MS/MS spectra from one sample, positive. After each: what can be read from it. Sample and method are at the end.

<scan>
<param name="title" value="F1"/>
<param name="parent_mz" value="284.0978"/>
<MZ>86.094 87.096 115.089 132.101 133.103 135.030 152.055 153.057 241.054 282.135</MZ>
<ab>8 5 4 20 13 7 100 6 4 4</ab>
<ann>"" "" "" "" "" "C5H3N4O+ (C5H11NO4 lost)" "C5H6N5O+ (C5H8O4 lost)" "" "" ""</ann>
</scan>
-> Likely formula C10H13N5O5 ([M+H]+, ion C10H14N5O5+). Likely class: Purine nucleosides. Elutes at 0.5 min.

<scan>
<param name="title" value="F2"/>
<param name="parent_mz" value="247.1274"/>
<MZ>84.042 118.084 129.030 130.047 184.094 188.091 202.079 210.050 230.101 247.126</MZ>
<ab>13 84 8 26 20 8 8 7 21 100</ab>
<ann>"" "C5H12NO2+ (C5H7NO3 lost)" "" "" "C9H14NO3+ (CH5NO2 lost)" "C8H14NO4+ (C2H5NO lost)" "" "" "C10H16NO5+ (NH3 lost)" "C10H19N2O5+ precursor"</ann>
</scan>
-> Tentative composition C10H19N2O5+. Likely class: Carboxylic acids and derivatives. Elutes at 0.6 min.
Candidates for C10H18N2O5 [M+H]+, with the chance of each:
- gamma-glutamylvaline, CC(C)C(NC(=O)CCC(N)C(=O)O)C(=O)O: 0.21
- 2-amino-5-[[(1S)-1-carboxybutyl]amino]-5-oxopentanoic acid, CCCC(NC(=O)CCC(N)C(=O)O)C(=O)O: 0.19
- not listed: 0.60

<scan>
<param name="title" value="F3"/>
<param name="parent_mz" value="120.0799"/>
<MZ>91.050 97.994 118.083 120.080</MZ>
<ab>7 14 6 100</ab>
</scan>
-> Composition C8H10N+; not identified further. A better scan would help confirm this. Elutes at 0.6 min.

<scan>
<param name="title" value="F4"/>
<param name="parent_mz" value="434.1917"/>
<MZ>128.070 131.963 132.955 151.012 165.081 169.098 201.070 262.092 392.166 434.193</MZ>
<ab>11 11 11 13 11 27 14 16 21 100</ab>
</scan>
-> No confident formula. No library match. Elutes at 0.7 min.

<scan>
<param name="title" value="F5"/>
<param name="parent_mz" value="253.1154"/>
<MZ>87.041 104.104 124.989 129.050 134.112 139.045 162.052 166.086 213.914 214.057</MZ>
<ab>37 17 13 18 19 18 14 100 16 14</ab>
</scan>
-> Tentative composition C12H17N2O4+. This spectrum alone may not be enough to confirm it. Elutes at 0.7 min.

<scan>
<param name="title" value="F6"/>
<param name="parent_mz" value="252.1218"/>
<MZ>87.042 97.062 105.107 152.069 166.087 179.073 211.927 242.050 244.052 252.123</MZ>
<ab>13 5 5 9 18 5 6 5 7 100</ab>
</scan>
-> Tentative composition C13H18NO4+. A better scan would help confirm this. Elutes at 0.7 min.

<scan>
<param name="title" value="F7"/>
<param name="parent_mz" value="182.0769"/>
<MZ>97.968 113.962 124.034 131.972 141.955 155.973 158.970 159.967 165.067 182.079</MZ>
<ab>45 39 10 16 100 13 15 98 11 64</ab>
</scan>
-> Likely inorganic or metal-containing ion. Elutes at 0.8 min.

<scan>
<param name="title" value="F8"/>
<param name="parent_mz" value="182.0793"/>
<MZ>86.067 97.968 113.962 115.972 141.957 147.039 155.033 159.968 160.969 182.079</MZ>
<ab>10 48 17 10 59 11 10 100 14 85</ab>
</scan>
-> Likely inorganic or metal-containing ion. Elutes at 0.8 min.

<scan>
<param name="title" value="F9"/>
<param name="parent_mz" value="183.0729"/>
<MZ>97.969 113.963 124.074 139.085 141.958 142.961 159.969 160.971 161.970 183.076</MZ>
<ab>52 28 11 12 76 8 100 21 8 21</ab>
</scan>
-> Likely inorganic or metal-containing ion. Elutes at 0.9 min.

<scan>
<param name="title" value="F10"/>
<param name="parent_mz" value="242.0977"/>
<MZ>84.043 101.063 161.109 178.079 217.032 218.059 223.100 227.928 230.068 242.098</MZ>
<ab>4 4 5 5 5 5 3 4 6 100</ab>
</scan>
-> Composition C9H17NNaO5+; not identified further. This ion alone may not settle the call. Elutes at 0.9 min.

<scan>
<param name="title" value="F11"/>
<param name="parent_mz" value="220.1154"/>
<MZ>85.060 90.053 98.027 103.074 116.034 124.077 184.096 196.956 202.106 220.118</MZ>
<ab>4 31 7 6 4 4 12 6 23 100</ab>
<ann>"" "C3H8NO2+ (C6H10O3 lost)" "" "C5H11O2+ from *C(O)C(C)(C)CO" "C4H6NO3+ from *C(=O)NCCC(=O)O" "" "C9H14NO3+ (2 H2O lost)" "" "C9H16NO4+ (H2O lost)" "C9H18NO5+ precursor"</ann>
</scan>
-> [M+H]+ of C9H17NO5, probably pantothenic acid, CC(C)(CO)C(O)C(=O)NCCC(=O)O. Likely class: Organooxygen compounds. Elutes at 1.0 min.
Candidates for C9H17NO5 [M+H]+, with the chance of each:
- pantothenic acid, CC(C)(CO)C(O)C(=O)NCCC(=O)O: 0.88
- not listed: 0.12

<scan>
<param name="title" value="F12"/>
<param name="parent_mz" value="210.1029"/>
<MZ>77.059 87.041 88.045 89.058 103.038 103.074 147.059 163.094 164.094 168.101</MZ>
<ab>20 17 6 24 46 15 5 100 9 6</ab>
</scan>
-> No confident formula. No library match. Elutes at 1.0 min.

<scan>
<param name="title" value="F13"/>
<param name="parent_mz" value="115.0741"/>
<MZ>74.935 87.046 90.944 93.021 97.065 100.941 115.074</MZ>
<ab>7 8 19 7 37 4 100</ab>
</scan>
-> Likely formula C6H10O2 ([M+H]+, ion C6H11O2+). Elutes at 1.1 min.

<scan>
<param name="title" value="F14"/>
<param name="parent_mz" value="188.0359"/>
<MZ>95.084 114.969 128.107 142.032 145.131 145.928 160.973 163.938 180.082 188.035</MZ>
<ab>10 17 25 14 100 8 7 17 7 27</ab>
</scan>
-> Tentative composition C7H10NO3S+. A better scan would help confirm this. Much of the strong signal is not assigned to this ion. Elutes at 1.4 min.

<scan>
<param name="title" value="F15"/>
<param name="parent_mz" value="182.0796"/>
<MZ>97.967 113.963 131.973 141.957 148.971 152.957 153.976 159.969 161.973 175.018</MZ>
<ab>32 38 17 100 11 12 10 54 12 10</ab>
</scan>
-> Likely inorganic or metal-containing ion. Elutes at 1.4 min.

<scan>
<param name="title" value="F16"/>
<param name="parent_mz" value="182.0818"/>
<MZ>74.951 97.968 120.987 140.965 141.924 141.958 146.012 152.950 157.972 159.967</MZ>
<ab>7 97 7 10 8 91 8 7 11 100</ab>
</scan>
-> Tentative composition C9H12NO3+. Much of the strong signal is not assigned to this ion. Elutes at 1.4 min.

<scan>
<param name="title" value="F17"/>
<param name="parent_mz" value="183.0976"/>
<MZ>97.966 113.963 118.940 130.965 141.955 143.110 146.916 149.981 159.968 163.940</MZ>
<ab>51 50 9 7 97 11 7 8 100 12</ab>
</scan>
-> Likely inorganic or metal-containing ion. Elutes at 1.5 min.

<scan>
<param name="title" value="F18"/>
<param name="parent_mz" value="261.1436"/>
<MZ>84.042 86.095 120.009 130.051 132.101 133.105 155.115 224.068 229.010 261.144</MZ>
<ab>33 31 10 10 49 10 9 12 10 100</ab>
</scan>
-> [M+H]+ of C11H20N2O5; a weak lead is gamma-Glutamylleucine, CC(C)CC(NC(=O)CCC(N)C(=O)O)C(=O)O or something close to it. Elutes at 1.5 min.

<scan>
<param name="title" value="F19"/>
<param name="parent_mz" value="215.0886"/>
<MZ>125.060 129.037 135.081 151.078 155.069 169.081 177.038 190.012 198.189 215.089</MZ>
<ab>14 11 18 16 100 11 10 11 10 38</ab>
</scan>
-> Candidate ion formulas, none certain: C4H16N4O4P+ (33% of fragment height). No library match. Elutes at 1.8 min.

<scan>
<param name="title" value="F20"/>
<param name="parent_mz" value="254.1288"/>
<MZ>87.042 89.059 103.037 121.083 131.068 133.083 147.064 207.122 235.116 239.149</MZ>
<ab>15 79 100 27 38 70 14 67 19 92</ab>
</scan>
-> No confident formula. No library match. Elutes at 1.9 min.

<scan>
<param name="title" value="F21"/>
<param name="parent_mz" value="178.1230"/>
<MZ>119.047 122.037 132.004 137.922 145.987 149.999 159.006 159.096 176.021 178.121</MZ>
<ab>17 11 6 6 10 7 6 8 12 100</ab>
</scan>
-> Composition C11H16NO+; not identified further. A better scan would help confirm this. Elutes at 2.0 min.

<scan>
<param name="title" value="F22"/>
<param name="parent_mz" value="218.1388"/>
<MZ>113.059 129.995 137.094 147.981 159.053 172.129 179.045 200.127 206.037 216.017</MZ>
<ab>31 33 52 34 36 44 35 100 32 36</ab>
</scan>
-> Composition C10H20NO4+; not identified further. Elutes at 2.0 min.

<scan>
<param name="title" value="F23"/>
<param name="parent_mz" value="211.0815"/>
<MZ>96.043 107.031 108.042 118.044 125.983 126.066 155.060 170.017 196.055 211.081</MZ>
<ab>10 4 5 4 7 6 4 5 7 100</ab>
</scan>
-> [M+H]+ of C8H10N4O3; a weak lead is 1,3,7-trimethyluric acid, Cn1c(=O)c2c(nc(O)n2C)n(C)c1=O or something close to it. Elutes at 2.0 min.

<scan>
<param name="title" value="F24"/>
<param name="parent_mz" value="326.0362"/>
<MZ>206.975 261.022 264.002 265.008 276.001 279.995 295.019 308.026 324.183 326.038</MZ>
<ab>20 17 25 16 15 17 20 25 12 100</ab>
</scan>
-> Tentative composition C11H12N5O3S2+. A better scan would help confirm this. Elutes at 2.1 min.

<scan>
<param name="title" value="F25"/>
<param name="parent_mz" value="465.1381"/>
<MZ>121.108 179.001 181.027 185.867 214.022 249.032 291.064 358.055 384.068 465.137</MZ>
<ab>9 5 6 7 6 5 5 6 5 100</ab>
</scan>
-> Tentative composition C20H26NaO11+. A better scan would help confirm this. Elutes at 2.2 min.

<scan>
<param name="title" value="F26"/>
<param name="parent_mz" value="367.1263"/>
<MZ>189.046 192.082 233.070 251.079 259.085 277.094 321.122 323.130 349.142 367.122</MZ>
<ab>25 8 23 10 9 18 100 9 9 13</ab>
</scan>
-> Tentative composition C18H18F3N2O3+. A better scan would help confirm this. Elutes at 2.2 min.

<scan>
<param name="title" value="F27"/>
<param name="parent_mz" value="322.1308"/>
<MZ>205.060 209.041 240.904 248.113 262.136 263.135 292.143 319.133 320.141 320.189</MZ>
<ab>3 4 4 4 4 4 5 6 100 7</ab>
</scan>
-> Tentative composition C17H16N5O2+. A better scan would help confirm this. Elutes at 2.2 min.

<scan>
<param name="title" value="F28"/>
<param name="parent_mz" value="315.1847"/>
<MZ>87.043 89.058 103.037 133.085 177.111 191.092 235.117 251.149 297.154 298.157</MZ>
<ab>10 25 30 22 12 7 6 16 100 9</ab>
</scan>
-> Reads as magnesium adduct ion (MgC15H31O3S+). Elutes at 2.2 min.

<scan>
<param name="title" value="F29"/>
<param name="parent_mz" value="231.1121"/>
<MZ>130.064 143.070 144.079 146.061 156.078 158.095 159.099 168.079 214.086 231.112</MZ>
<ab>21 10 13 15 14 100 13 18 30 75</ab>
<ann>"C9H8N+ (C4H7NO2 lost)" "" "C10H10N+ (C3H5NO2 lost)" "" "" "C11H12N+ (C2H3NO2 lost)" "" "C12H10N+ (CH5NO2 lost)" "C13H12NO2+ (NH3 lost)" "C13H15N2O2+ precursor"</ann>
</scan>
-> Likely formula C13H14N2O2 ([M+H]+, ion C13H15N2O2+). Elutes at 2.3 min.
Candidates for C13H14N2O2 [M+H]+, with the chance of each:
- Tetrahydroharman-3-carboxylic acid, CC1NC(C(=O)O)Cc2c1[nH]c1ccccc21: 0.15
- not listed: 0.85

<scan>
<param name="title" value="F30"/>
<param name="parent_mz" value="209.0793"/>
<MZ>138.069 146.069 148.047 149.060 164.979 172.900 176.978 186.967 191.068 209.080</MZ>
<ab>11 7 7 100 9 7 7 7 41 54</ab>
<ann>"" "" "" "C9H9O2+ (C2H4O2 lost)" "" "" "" "" "C11H11O3+ (H2O lost)" "C11H13O4+ precursor"</ann>
</scan>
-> Likely formula C11H12O4 ([M+H]+, ion C11H13O4+). Elutes at 2.3 min.

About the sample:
Source: Homo sapiens
MS platform: maXis impact HD
Sample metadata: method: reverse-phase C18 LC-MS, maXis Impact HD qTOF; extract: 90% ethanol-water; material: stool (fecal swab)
Data set: American Gut Phase 1 - Metabolomics
